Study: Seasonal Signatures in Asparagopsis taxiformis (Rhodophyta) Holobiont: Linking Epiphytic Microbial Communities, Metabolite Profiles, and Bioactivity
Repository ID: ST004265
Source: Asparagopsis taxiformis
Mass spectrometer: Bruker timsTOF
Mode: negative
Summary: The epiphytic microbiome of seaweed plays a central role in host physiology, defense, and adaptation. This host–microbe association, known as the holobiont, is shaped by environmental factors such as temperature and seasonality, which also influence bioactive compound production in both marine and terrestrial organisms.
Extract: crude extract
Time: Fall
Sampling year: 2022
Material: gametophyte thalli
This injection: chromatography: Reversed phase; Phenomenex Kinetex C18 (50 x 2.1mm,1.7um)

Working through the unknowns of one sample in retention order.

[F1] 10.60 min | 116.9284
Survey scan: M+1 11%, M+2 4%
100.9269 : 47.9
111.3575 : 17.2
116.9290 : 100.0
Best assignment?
Likely inorganic or metal-containing ion. A better scan would help confirm this.

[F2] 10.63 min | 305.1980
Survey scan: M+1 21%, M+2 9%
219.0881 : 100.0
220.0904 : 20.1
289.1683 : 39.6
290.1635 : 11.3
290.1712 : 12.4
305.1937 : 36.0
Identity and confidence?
Formula candidates: C16H25N4O2- 0.34. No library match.

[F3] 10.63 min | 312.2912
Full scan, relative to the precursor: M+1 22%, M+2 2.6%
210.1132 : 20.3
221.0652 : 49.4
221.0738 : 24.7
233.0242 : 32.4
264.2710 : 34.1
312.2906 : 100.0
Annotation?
Tentative composition C19H38NO2-.

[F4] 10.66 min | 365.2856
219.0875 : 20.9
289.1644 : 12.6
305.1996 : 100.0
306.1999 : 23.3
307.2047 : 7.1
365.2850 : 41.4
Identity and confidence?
Tentative composition C26H37O-. This ion alone may not settle the call. Some main peaks are unassigned, so the spectrum may be mixed. The spectrum may be mixed.

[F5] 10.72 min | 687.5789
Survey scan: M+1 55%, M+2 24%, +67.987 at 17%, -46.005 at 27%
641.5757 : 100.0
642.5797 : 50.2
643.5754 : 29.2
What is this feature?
Likely inorganic or metal-containing ion.

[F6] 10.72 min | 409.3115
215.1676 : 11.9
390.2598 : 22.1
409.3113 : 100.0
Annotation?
Ion formula C28H41O2-; adduct and structure open. A better scan would help confirm this. The spectrum may be mixed.

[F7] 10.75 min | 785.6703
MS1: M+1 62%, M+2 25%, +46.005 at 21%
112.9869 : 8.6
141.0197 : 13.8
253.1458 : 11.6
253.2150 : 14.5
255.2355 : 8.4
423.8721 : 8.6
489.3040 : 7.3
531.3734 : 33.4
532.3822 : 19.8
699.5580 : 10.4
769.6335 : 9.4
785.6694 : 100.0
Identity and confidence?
Tentative composition C50H89O6-. A better scan would help confirm this.

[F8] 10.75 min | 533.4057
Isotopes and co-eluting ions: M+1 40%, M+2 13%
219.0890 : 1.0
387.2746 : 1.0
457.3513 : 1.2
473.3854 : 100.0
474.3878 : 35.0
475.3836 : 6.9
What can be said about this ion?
Tentative composition C29H57O8-. This ion alone may not settle the call.
Peaks:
  473.3854 C27H53O6- loss of C2H4O2

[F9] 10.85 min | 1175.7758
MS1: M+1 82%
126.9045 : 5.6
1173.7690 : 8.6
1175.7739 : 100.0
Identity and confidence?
Tentative composition C66H112O15P-. A better scan would help confirm this.

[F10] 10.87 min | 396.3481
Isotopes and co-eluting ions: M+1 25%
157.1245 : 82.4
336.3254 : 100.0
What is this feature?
Tentative composition C24H46NO3-. A better scan would help confirm this.

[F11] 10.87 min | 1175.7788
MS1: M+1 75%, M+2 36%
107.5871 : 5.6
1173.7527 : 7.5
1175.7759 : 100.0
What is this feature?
Ion formula C73H107O12-; adduct and structure open. A better scan would help confirm this.

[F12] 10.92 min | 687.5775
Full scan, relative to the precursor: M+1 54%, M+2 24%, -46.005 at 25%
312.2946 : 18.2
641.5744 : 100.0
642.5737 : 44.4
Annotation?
Tentative composition C40H79O8-. A better scan would help confirm this.
Peaks:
  641.5744 C39H77O6- loss of CH2O2

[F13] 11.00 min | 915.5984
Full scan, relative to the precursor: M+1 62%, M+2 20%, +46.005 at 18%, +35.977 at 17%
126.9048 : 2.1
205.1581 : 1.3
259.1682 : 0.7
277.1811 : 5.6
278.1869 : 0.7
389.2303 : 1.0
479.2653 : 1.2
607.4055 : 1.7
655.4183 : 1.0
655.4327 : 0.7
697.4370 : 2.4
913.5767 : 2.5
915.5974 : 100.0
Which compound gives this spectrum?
Tentative composition C56H83O10-. A better scan would help confirm this.

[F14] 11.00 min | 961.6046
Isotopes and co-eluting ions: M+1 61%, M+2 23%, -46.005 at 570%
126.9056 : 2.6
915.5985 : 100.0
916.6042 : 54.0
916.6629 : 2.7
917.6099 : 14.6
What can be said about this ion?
Tentative composition C50H90O15P-.
Peaks:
  916.6042 C49H89O13P-•
  915.5985 C49H88O13P- loss of CH2O2

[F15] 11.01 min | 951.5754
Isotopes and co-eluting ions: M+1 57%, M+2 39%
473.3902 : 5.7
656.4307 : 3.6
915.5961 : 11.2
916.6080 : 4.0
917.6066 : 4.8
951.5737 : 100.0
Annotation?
Tentatively CC(C)(C)c1cc(CCC(=O)OCC(CO)(COC(=O)CCc2cc(C(C)(C)C)c(O)c(C(C)(C)C)c2)COC(=O)CCc2cc(C(C)(C)C)c(O)c(C(C)(C)C)c2)cc(C(C)(C)C)c1O (C56H84O10, [M+Cl]-). This ion alone may not settle the call.
Peaks:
  951.5737 C56H84ClO10- (precursor)
  916.6080 C56H84O10-•
  915.5961 C56H83O10- loss of HCl
  656.4307 C39H60O8-•
  473.3902 C32H54Cl-

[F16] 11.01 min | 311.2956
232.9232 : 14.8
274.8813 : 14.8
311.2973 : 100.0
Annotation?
Ion formula C20H39O2-; adduct and structure open.

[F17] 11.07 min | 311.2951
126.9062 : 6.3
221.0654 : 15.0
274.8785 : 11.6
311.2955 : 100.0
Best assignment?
Ion formula C20H39O2-; adduct and structure open. A better scan would help confirm this.

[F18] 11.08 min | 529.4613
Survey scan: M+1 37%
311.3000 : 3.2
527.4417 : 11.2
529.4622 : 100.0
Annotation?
Tentative composition C35H61O3-. A better scan would help confirm this.

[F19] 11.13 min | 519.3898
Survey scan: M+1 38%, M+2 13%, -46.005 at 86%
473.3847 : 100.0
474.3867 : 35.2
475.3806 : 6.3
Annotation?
Tentative composition C28H55O8-.
Peaks:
  473.3847 C27H53O6- loss of CH2O2
